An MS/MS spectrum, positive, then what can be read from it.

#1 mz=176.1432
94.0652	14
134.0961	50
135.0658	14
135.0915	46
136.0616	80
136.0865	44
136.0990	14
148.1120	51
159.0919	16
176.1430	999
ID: Best ion formula, uncertain: C12H18N+. A better scan would help confirm this. RT 11.8 min.

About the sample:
Source: Mus musculus
MS platform: Q Exactive
Extract: methanol-water (1:1)
Sex: female
Method: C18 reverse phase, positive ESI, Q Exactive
Material: uterine cervix
Project: ABX 3D Mouse Plates 17-21
